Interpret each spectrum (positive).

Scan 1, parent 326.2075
strong (>30%): 70.0651 [C4H8N+] 86.0963 [C5H12N+]
medium (5-30%): 69.0698 [C5H9+] 88.0392 [C3H6NO2+] 125.0709 [C6H9N2O+] 141.1022 [C7H13N2O+ (C9H15NO3 lost)] 156.1019 [C8H14NO2+ (C8H14N2O2 lost)] 167.0816 [C8H11N2O2+ (C8H17NO2 lost)] 195.0765 [C9H11N2O3+ (C7H17NO lost)] 201.1235 [C9H17N2O3+ (C7H11NO lost)] 229.1550 [C11H21N2O3+ (C5H7NO lost)]
Call: C16H28N3O4+; most likely C16H27N3O4 as [M+H]+. No structure assigned. Estimated probability 0.90. Retention 246 s.
Structure candidates for C16H27N3O4 [M+H]+, most likely first: Ile-Pro-Pro, CCC(C)C(N)C(=O)N1CCCC1C(=O)N1CCCC1C(=O)O, p=0.32 | Pro-Pro-Ile, CCC(C)C(NC(=O)C1CCCN1C(=O)C1CCCN1)C(=O)O, p=0.11 | Leu-Pro-Pro, CC(C)CC(N)C(=O)N1CCCC1C(=O)N1CCCC1C(=O)O, p=0.07 | none of these, p=0.50

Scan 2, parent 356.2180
strong (>30%): 86.0963 [C5H12N+]
medium (5-30%): 70.0650 [C4H8N+] 84.0443 [C4H6NO+] 102.0549 [C4H8NO2+] 215.1398 [C10H19N2O3+ (C7H11NO2 lost)] 243.1349 [C11H19N2O4+ (C6H11NO lost)]
weak (<5%): 129.1024 [C6H13N2O+] 159.0920 [C10H11N2+ (C7H19NO5 lost)] 170.0604 [C11H8NO+ (C6H22N2O4 lost)]
Call: Tentative composition C17H30N3O5+. This ion alone may not settle the call. Estimated probability 0.88. Retention 234 s.

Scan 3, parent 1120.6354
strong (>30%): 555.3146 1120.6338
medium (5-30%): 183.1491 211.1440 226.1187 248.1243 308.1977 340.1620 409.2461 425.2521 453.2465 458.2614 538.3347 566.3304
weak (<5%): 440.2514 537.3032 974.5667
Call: Tentative composition C51H86N13O15+. This ion alone may not settle the call. Much of the strong signal is not assigned to this ion. Retention 246 s.

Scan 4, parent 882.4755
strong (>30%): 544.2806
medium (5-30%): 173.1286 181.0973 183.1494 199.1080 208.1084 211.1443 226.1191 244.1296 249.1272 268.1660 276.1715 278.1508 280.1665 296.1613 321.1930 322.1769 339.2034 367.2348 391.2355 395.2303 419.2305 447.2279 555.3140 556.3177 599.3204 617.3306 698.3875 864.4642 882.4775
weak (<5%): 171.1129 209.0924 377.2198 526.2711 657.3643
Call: Precursor loses H2O to 864.4642. Small ions: 173.1286 C8H17N2O2+. Retention 246 s.

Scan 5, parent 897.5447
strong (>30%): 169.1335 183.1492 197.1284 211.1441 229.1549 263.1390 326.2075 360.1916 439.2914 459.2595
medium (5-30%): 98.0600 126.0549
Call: Small ions: 169.1335 C9H17N2O+, 126.0549 C6H8NO2+, 98.0600 C5H8NO+. Retention 243 s.

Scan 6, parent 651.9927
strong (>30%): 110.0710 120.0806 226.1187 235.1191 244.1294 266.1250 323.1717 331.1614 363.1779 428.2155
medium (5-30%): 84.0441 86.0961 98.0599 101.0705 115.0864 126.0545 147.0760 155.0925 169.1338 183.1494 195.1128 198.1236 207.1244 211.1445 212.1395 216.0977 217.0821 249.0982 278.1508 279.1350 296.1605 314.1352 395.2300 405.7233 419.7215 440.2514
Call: Small ions: 169.1338 C9H17N2O+, 155.0925 C6H11N4O+, 147.0760 C5H11N2O3+, 120.0806 C8H10N+, 115.0864 C5H11N2O+, 110.0710 C5H8N3+, 101.0705 C4H9N2O+, 98.0599 C5H8NO+, 86.0961 C5H12N+, 84.0441 C4H6NO+. Often a marker: 120.0806 (phenylalanine immonium), 110.0710 (histidine immonium), 84.0441 (glutamate or glutamine fragment); isomers are possible. Retention 243 s.

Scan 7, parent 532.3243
strong (>30%): 209.1033 [C9H13N4O2+] 322.1873 [C15H24N5O3+]
medium (5-30%): 86.0963 [C5H12N+] 110.0711 [C5H8N3+] 166.0611 [C7H8N3O2+] 181.1084 [C8H13N4O+] 183.1492 [C10H19N2O+] 192.0767 [C9H10N3O2+] 211.1442 [C11H19N2O2+] 251.1502 [C12H19N4O2+] 261.1345 [C13H17N4O2+] 279.1454 [C13H19N4O3+] 304.1768 [C15H22N5O2+] 376.1981 [C18H26N5O4+ (C8H16N2O lost)] 532.3211 [C26H42N7O5+ (precursor)]
weak (<5%): 116.0704 [C5H10NO2+] 233.1395 [C12H17N4O+]
Call: Tentative composition C26H42N7O5+. Estimated probability 0.56. Retention 238 s.

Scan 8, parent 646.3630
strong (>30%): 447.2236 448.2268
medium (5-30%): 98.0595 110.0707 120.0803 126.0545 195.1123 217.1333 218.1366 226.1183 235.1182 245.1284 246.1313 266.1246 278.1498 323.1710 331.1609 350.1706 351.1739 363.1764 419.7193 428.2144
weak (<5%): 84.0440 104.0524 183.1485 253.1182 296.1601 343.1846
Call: C32H49N6O8+; most likely C32H48N6O8 as [M+H]+. No structure assigned. What was isolated is the M+1 isotope of that ion. Estimated probability 0.75. Retention 243 s.

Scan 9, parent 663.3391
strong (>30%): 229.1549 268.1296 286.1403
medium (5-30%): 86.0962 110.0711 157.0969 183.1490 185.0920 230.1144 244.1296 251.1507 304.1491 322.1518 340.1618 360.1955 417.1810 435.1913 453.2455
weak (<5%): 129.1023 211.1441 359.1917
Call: Small ions: 157.0969 C7H13N2O2+, 110.0711 C5H8N3+, 86.0962 C5H12N+. Often a marker: 110.0711 (histidine immonium); isomers are possible. Retention 239 s.

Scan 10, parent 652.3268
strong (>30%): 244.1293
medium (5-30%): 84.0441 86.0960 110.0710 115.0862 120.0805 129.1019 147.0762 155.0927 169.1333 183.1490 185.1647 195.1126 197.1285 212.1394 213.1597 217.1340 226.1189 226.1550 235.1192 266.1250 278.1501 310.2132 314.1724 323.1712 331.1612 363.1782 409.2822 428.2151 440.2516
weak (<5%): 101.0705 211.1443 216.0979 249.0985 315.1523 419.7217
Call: Small ions: 169.1333 C9H17N2O+, 155.0927 C6H11N4O+, 147.0762 C5H11N2O3+, 120.0805 C8H10N+, 115.0862 C5H11N2O+, 110.0710 C5H8N3+, 86.0960 C5H12N+, 84.0441 C4H6NO+. Often a marker: 110.0710 (histidine immonium); isomers are possible. Retention 238 s.

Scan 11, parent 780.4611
strong (>30%): 183.1492 [C10H19N2O+] 211.1442 [C11H19N2O2+] 226.1189 [C10H16N3O3+] 244.1293 [C10H18N3O4+] 471.2562 [C20H35N6O7+] 780.4581 [C36H62N9O10+ (precursor)]
medium (5-30%): 86.0963 [C5H12N+] 115.0864 [C5H11N2O+] 133.0606 [C4H9N2O3+] 147.0763 [C5H11N2O3+] 169.1335 [C9H17N2O+] 183.1129 [C9H15N2O2+] 197.1283 [C10H17N2O2+] 198.1237 [C9H16N3O2+] 212.1031 [C9H14N3O3+] 227.1027 [C10H15N2O4+] 228.1345 [C10H18N3O3+] 246.1448 [C10H20N3O4+] 282.1819 [C14H24N3O3+] 309.1561 310.2130 [C16H28N3O3+] 325.1873 339.2028 341.2188 405.2137 422.2405 424.2558 438.2711 440.2507 454.2302 [C20H32N5O7+] 456.2815 507.3283 535.3229 537.3385 570.3262 648.4080 [C32H54N7O7+ (C4H8N2O3 lost)]
Call: Tentative composition C36H62N9O10+. This ion alone may not settle the call. Estimated probability 0.68. Retention 245 s.

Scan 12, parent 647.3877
strong (>30%): 183.1494 [C10H19N2O+] 209.1035 [C9H13N4O2+] 322.1876 [C15H24N5O3+]
medium (5-30%): 84.0443 [C4H6NO+] 86.0964 [C5H12N+] 110.0713 [C5H8N3+] 116.0706 [C5H10NO2+] 120.0808 [C8H10N+] 136.0757 [C8H10NO+] 166.0612 [C7H8N3O2+] 181.1086 [C8H13N4O+] 192.0769 [C9H10N3O2+] 195.1130 [C10H15N2O2+] 203.1028 [C8H15N2O4+] 211.1443 [C11H19N2O2+] 226.1190 [C10H16N3O3+] 229.1550 [C11H21N2O3+] 235.1193 [C11H15N4O2+] 266.1248 [C11H16N5O3+] 278.1501 [C14H20N3O3+] 279.1474 304.1772 [C15H22N5O2+] 324.2280 [C17H30N3O3+] 326.2078 331.1611 363.1776 [C16H23N6O4+] 376.1983 [C18H26N5O4+] 428.2141 [C18H30N5O7+] 439.2918 532.3232 [C26H42N7O5+ (C5H9NO2 lost)] 647.3832 [C31H51N8O7+ (precursor)]
weak (<5%): 101.0709 [C4H9N2O+] 115.0866 [C5H11N2O+] 323.1721 429.2162
Call: C31H51N8O7+; most likely C31H50N8O7 as [M+H]+. No structure assigned. Estimated probability 0.89. Retention 236 s.

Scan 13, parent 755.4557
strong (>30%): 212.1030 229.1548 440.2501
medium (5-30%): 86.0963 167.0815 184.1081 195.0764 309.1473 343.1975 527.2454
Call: Small ions: 167.0815 C8H11N2O2+, 86.0963 C5H12N+. Retention 242 s.

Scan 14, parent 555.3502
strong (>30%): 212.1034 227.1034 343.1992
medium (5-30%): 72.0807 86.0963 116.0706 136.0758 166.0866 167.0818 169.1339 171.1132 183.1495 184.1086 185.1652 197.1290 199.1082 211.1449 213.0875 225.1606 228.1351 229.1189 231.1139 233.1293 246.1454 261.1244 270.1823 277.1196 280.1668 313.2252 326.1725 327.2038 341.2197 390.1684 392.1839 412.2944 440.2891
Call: Small ions: 171.1132 C8H15N2O2+, 169.1339 C9H17N2O+, 167.0818 C8H11N2O2+, 166.0866 C9H12NO2+, 136.0758 C8H10NO+, 116.0706 C5H10NO2+, 86.0963 C5H12N+, 72.0807 C4H10N+. Often a marker: 136.0758 (tyrosine immonium), 86.0963 (leucine or isoleucine immonium); isomers are possible. Retention 240 s.

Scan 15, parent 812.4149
strong (>30%): 183.1495 [C10H19N2O+] 212.1034 [C9H14N3O3+] 286.1770 497.2721
medium (5-30%): 167.0817 [C8H11N2O2+] 184.1083 [C8H14N3O2+] 189.1236 [C8H17N2O3+] 195.0766 [C9H11N2O3+] 211.1445 [C11H19N2O2+] 309.1561 325.1878 377.2195 394.2463 400.2204 405.2142 413.2043 422.2410 510.2207 527.2459 737.3810 [C33H53N8O11+ (C2H5NO2 lost)] 812.4240 [C35H58N9O13+ (precursor)]
weak (<5%): 264.1351 [C13H18N3O3+] 300.1203 316.1507 624.3010
Call: C35H58N9O13+; most likely C35H57N9O13 as [M+H]+. No structure assigned. Estimated probability 0.82. Retention 234 s.

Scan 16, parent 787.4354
strong (>30%): 244.1294 [C10H18N3O4+] 504.2459 [C24H34N5O7+]
medium (5-30%): 147.0763 [C5H11N2O3+] 227.1028 [C10H15N2O4+] 233.1288 [C13H17N2O2+] 261.1237 [C14H17N2O3+]
weak (<5%): 185.1284 [C9H17N2O2+] 544.3137 787.4310 [C38H59N8O10+ (precursor)]
Call: C38H59N8O10+; most likely C38H58N8O10 as [M+H]+. No structure assigned. Estimated probability 0.73. Retention 234 s.

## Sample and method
Organism: Escherichia coli
Instrument: Orbitrap ID-X
Extract: XAD resin
Medium: LB
Method: Orbitrap ID-X LC-MS/MS
Title: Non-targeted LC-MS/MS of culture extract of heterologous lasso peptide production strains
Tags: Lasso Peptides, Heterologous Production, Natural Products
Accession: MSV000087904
